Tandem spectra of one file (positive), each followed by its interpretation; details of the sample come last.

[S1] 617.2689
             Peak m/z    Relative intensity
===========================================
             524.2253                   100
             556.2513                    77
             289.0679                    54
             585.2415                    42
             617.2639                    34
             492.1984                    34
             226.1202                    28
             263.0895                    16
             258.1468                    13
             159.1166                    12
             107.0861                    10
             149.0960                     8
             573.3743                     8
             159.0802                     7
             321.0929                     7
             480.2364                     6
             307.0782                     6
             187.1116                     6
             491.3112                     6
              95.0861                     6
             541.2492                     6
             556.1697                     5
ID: Low-mass fragments fit 159.1166 C12H15+, 159.0802 C11H11O+, 149.0960 C10H13O+, 107.0861 C8H11+, 95.0861 C7H11+. Retention time: 846 s.

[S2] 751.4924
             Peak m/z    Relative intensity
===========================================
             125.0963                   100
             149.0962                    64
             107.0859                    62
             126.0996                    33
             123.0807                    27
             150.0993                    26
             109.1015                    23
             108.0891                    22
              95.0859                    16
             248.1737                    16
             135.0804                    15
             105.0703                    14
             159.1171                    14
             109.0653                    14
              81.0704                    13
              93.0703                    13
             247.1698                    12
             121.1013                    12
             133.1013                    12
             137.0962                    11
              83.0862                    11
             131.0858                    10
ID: Candidate ion formulas, none certain: C49H67O6+ (score 0.34, explains 80%). Low-mass fragments fit 159.1171 C12H15+, 149.0962 C10H13O+, 137.0962 C9H13O+, 135.0804 C9H11O+, 133.1013 C10H13+, 131.0858 C10H11+, 125.0963 C8H13O+, 123.0807 C8H11O+, 121.1013 C9H13+, 109.1015 C8H13+, 109.0653 C7H9O+, 107.0859 C8H11+, 105.0703 C8H9+, 95.0859 C7H11+, 93.0703 C7H9+, 83.0862 C6H11+, 81.0704 C6H9+. Retention time: 857 s.

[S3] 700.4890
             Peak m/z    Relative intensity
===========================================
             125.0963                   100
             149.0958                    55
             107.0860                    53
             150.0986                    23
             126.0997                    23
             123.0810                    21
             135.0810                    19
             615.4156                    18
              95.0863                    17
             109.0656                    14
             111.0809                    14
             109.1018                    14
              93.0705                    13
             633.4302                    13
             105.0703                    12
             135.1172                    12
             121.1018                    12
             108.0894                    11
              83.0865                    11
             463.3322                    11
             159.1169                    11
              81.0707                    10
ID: Low-mass fragments fit 159.1169 C12H15+, 149.0958 C10H13O+, 135.1172 C10H15+, 135.0810 C9H11O+, 125.0963 C8H13O+, 123.0810 C8H11O+, 121.1018 C9H13+, 111.0809 C7H11O+, 109.1018 C8H13+, 107.0860 C8H11+, 105.0703 C8H9+, 93.0705 C7H9+. Retention time: 858 s.

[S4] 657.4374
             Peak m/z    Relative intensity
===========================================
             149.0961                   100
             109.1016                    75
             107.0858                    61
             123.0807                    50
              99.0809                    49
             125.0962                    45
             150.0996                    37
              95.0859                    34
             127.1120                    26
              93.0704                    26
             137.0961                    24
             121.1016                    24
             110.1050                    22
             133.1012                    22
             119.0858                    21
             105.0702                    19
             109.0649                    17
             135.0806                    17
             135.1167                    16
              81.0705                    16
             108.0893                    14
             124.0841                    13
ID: Tentatively C=CC=CCCC1OC2CCC3(C)OC4C(O)CC5(C)OC(CCC=C(C)C(C)=CC=O)C(C)CC5OC4CC3OC2CCC1(C)O or a related isomer (C39H60O8, [M+H]+). (p = 0.50). Retention time: 859 s.
Possible structures for C39H60O8 [M+H]+ (probability): 16% C=CC=CCCC1OC2CCC3(C)OC4C(O)CC5(C)OC(CCC=C(C)C(C)=CC=O)C(C)CC5OC4CC3OC2CCC1(C)O; 10% C=CC=CCCC1CC(C)(O)CC2OC3CC4OC5CC(C)C(CCC=C(C)C(C)=CC=O)OC5(C)CC(O)C4OC3(C)CCC2O1; 74% something else
Peaks: 81.0705 C6H9+; 93.0704 C7H9+; 95.0859 C7H11+; 99.0809 C6H11O+; 105.0702 C8H9+; 107.0858 C8H11+; 109.0649 C7H9O+; 109.1016 C8H13+; 119.0858 C9H11+; 121.1016 C9H13+; 123.0807 C8H11O+; 125.0962 C8H13O+; 127.1120 C8H15O+; 133.1012 C10H13+; 135.0806 C9H11O+; 135.1167 C10H15+; 137.0961 C9H13O+; 149.0961 C10H13O+

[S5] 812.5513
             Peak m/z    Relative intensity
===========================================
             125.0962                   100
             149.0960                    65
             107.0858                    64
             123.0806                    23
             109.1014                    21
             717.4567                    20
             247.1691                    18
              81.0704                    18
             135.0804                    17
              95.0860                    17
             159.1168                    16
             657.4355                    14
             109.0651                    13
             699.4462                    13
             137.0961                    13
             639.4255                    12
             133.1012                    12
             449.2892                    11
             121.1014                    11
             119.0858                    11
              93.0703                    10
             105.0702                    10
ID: Tentatively COC(=O)C(C)C1OC(CC2CC(OC)C(C)C3(O2)OC(C)(C2CCC(C)(C4OC(C5OC(COC(C)=O)(OC)C(C)CC5C)CC4C)O2)CC3C)CCC1C or a related isomer (C44H74O12, [M+NH4]+). (p = 0.51). Retention time: 859 s.
Possible structures for C44H74O12 [M+NH4]+ (probability): 12% COC(=O)C(C)C1OC(CC2CC(OC)C(C)C3(O2)OC(C)(C2CCC(C)(C4OC(C5OC(COC(C)=O)(OC)C(C)CC5C)CC4C)O2)CC3C)CCC1C; 6% COC1CC(CC2CCC(C)C(C(C)C(=O)O)O2)OC2(OC(C)(C3CCC(C)(C4OC(C5OC(O)(COC(=O)C(C)C)C(C)CC5C)CC4C)O3)CC2C)C1C; 82% something else
Peaks: 81.0704 C6H9+; 93.0703 C7H9+; 95.0860 C7H11+; 105.0702 C8H9+; 107.0858 C8H11+; 109.0651 C7H9O+; 109.1014 C8H13+; 119.0858 C9H11+; 121.1014 C9H13+; 123.0806 C8H11O+; 125.0962 C8H13O+; 133.1012 C10H13+; 135.0804 C9H11O+; 137.0961 C9H13O+; 149.0960 C10H13O+; 159.1168 C12H15+; 247.1691 C16H23O2+; 449.2892 C26H41O6+; 699.4462 C41H63O9+; 717.4567 C41H65O10+ (C3H13NO2 lost)

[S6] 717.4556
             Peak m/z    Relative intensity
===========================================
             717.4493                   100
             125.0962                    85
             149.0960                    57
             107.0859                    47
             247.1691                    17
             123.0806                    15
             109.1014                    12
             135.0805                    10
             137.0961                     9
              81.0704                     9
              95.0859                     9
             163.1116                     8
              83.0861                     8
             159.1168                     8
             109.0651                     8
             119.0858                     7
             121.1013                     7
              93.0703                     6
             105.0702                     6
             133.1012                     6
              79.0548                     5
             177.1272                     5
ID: Candidate ion formulas, none certain: C41H65O10+ (score 0.31, explains 100%); C34H70O13P+ (score 0.13, explains 100%). Low-mass fragments fit 163.1116 C11H15O+, 159.1168 C12H15+, 149.0960 C10H13O+, 137.0961 C9H13O+, 135.0805 C9H11O+, 133.1012 C10H13+, 125.0962 C8H13O+, 123.0806 C8H11O+, 121.1013 C9H13+, 119.0858 C9H11+, 109.1014 C8H13+, 109.0651 C7H9O+, 107.0859 C8H11+, 105.0702 C8H9+, 95.0859 C7H11+, 93.0703 C7H9+, 83.0861 C6H11+, 81.0704 C6H9+, 79.0548 C6H7+. Retention time: 860 s.

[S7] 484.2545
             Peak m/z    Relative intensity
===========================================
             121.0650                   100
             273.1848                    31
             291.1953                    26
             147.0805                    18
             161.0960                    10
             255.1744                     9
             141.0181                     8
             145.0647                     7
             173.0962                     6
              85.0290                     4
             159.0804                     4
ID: Candidate ion formulas, none certain: C24H38NO9+ (score 0.82, explains 98%). If right, neutral C24H34O9, [M+NH4]+. Under C24H38NO9+: main product ions: 291.1953 C18H27O3+, 273.1848 C18H25O2+, 255.1744 C18H23O+, 173.0962 C12H13O+, 161.0960 C11H13O+, 147.0805 C10H11O+, 145.0647 C10H9O+, 141.0181 C6H5O4+, 121.0650 C8H9O+, 85.0290 C4H5O2+. Retention time: 870 s.

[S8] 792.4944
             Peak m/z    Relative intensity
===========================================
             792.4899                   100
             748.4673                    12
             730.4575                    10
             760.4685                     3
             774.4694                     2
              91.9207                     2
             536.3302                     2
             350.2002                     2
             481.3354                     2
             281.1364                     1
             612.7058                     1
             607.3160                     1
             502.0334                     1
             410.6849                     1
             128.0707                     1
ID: Precursor loses CH4O to 760.4685. Low-mass fragments fit 128.0707 C6H10NO2+. Retention time: 871 s.

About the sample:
Source given for the study: Streptomyces
Instrument: Q Exactive
Study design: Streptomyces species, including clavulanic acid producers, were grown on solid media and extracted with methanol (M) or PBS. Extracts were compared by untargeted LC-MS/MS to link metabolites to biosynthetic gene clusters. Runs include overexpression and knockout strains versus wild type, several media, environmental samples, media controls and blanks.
This injection: extract: methanol; genotype: wild type; medium: MYM
Study: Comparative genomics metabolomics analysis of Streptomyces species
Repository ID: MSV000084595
